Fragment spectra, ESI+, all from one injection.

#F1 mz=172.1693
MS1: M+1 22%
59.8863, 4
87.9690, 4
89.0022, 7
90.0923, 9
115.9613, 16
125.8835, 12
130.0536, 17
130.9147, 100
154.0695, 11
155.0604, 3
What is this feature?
Best ion formula, uncertain: C10H22NO+. This scan alone may not settle the call. Some main peaks are unassigned, so the spectrum may be mixed. RT = 9.6 min Collision energy 35.

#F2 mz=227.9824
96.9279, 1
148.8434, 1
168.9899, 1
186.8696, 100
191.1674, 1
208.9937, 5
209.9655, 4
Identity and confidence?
Reads as inorganic or metal-containing ion. This scan alone may not settle the call. RT = 9.7 min Collision energy 35.

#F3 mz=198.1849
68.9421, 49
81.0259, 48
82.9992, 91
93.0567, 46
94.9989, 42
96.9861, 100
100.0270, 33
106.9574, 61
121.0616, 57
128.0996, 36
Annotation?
Best ion formula, uncertain: C12H24NO+. Some main peaks are unassigned, so the spectrum may be mixed. RT = 10.1 min Collision energy 35.

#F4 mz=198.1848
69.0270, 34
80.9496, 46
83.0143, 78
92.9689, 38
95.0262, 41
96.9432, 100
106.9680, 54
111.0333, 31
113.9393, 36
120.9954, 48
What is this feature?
Best ion formula, uncertain: C12H24NO+. This scan alone may not settle the call. Some main peaks are unassigned, so the spectrum may be mixed. The spectrum may be mixed. RT = 8.8 min Collision energy 35.

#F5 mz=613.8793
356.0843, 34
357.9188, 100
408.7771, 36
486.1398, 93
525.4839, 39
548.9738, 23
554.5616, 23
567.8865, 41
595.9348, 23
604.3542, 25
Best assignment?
Reads as inorganic or metal-containing ion. The spectrum may be mixed. RT = 9.0 min Collision energy 35.

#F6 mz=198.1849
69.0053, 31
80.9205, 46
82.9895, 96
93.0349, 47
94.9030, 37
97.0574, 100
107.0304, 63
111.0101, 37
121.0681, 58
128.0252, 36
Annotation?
Best ion formula, uncertain: C12H24NO+. Some main peaks are unassigned, so the spectrum may be mixed. RT = 9.7 min Collision energy 35.

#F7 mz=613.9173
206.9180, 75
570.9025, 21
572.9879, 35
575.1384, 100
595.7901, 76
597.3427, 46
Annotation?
Reads as inorganic or metal-containing ion. The spectrum may be mixed. RT = 10.1 min Collision energy 35.

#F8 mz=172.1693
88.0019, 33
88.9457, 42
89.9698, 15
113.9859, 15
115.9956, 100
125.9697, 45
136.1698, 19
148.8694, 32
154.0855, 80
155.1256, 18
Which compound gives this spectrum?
Best ion formula, uncertain: C10H22NO+. Some main peaks are unassigned, so the spectrum may be mixed. RT = 8.8 min Collision energy 35.

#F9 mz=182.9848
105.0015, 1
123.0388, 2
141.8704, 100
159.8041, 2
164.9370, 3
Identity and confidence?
Reads as inorganic or metal-containing ion. This scan alone may not settle the call. RT = 11.2 min Collision energy 35.

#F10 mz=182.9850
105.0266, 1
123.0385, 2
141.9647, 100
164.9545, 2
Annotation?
Reads as inorganic or metal-containing ion. RT = 9.4 min Collision energy 35.

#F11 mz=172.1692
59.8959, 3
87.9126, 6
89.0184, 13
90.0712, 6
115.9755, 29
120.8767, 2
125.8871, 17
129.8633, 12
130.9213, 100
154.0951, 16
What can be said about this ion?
Best ion formula, uncertain: C10H22NO+. Some main peaks are unassigned, so the spectrum may be mixed. RT = 10.1 min Collision energy 35.

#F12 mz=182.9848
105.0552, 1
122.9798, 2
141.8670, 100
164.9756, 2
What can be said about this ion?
Reads as inorganic or metal-containing ion. The spectrum may be mixed. RT = 10.8 min Collision energy 35.

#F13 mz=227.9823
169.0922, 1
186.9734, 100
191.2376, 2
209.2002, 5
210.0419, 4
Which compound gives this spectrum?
Reads as inorganic or metal-containing ion. This scan alone may not settle the call. The spectrum may be mixed. RT = 8.8 min Collision energy 35.

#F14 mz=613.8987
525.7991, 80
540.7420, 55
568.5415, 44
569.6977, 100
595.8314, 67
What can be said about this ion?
Reads as inorganic or metal-containing ion. The spectrum may be mixed. RT = 10.3 min Collision energy 35.

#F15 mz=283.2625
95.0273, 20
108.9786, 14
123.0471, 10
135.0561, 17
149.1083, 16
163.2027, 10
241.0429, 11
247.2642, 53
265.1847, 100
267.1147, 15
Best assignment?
Ion formula C18H35O2+; adduct and structure open. This scan alone may not settle the call. Some main peaks are unassigned, so the spectrum may be mixed. RT = 9.8 min Collision energy 35.

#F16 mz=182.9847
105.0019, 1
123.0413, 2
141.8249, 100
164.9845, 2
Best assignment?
Reads as inorganic or metal-containing ion. RT = 9.8 min Collision energy 35.

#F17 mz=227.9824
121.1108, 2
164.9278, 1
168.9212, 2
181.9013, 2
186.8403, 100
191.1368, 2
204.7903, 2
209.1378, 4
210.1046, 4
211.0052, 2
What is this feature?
Reads as inorganic or metal-containing ion. RT = 10.8 min Collision energy 35.

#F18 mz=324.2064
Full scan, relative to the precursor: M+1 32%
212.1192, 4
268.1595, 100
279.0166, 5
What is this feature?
Best ion formula, uncertain: C20H26N3O+. This scan alone may not settle the call. RT = 9.6 min Collision energy 35.

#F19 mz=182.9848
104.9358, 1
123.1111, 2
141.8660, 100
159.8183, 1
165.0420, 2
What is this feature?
Reads as inorganic or metal-containing ion. The spectrum may be mixed. RT = 8.9 min Collision energy 35.

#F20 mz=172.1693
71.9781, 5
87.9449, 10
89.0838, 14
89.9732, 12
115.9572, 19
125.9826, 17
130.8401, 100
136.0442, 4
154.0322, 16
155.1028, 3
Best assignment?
Best ion formula, uncertain: C10H22NO+. Some main peaks are unassigned, so the spectrum may be mixed. RT = 11.0 min Collision energy 35.

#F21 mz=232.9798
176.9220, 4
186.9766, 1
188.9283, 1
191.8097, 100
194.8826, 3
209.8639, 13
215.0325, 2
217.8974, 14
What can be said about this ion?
Reads as inorganic or metal-containing ion. This scan alone may not settle the call. RT = 9.8 min Collision energy 35.

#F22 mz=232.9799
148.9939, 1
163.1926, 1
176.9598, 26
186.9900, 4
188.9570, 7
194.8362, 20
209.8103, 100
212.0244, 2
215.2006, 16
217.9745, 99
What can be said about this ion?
Reads as inorganic or metal-containing ion. RT = 9.0 min Collision energy 35.

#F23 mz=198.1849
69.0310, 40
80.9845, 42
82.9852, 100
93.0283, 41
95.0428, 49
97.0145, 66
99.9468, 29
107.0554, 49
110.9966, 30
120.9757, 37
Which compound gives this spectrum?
Best ion formula, uncertain: C12H24NO+. This scan alone may not settle the call. Some main peaks are unassigned, so the spectrum may be mixed. RT = 9.2 min Collision energy 35.

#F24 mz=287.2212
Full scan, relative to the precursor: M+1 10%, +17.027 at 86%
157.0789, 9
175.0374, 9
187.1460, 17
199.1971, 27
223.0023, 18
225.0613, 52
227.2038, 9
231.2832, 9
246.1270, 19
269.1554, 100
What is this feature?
Best ion formula, uncertain: C16H31O4+. This scan alone may not settle the call. Some main peaks are unassigned, so the spectrum may be mixed. RT = 9.6 min Collision energy 35.

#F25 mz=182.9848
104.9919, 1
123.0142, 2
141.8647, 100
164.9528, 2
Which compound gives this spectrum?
Reads as inorganic or metal-containing ion. The spectrum may be mixed. RT = 10.2 min Collision energy 35.

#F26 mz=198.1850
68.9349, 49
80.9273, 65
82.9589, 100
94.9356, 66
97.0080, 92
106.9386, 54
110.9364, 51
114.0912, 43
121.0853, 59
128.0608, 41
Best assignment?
Best ion formula, uncertain: C12H24NO+. Some main peaks are unassigned, so the spectrum may be mixed. RT = 10.7 min Collision energy 35.

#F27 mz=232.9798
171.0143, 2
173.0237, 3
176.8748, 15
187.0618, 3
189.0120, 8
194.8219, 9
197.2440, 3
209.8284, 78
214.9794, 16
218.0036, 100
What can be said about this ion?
Reads as inorganic or metal-containing ion. This scan alone may not settle the call. The spectrum may be mixed. RT = 11.2 min Collision energy 35.

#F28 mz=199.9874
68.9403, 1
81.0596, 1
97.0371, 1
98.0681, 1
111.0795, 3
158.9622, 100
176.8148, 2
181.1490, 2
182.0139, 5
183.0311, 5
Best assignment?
Reads as inorganic or metal-containing ion. This scan alone may not settle the call. RT = 9.3 min Collision energy 35.

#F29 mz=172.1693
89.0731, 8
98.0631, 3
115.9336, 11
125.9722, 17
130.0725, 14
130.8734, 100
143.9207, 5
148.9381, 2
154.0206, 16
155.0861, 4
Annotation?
Best ion formula, uncertain: C10H22NO+. Some main peaks are unassigned, so the spectrum may be mixed. RT = 10.5 min Collision energy 35.

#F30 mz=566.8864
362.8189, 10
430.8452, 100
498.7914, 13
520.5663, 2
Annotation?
Reads as inorganic or metal-containing ion. RT = 10.6 min Collision energy 35.

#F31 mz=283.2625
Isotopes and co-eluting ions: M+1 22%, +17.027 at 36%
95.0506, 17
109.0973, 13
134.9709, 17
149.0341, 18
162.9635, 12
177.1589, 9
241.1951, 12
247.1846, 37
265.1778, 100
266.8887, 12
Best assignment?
Best ion formula, uncertain: C18H35O2+. This scan alone may not settle the call. Some main peaks are unassigned, so the spectrum may be mixed. RT = 10.2 min Collision energy 35.

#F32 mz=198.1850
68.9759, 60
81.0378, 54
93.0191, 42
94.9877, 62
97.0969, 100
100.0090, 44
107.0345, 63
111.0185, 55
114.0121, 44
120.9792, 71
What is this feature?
Best ion formula, uncertain: C12H24NO+. Some main peaks are unassigned, so the spectrum may be mixed. The spectrum may be mixed. RT = 11.1 min Collision energy 35.

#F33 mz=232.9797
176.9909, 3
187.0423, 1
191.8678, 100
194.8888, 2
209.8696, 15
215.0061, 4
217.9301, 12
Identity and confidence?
Reads as inorganic or metal-containing ion. RT = 10.3 min Collision energy 35.

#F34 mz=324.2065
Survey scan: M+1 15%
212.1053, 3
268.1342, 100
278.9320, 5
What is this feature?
Best ion formula, uncertain: C20H26N3O+. This scan alone may not settle the call. Some main peaks are unassigned, so the spectrum may be mixed. RT = 9.5 min Collision energy 35.

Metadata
Acquired on: LTQ-FT (Thermo Fisher Scientific)
This injection: blank or medium control
Project: LC-MS analysis of parsley
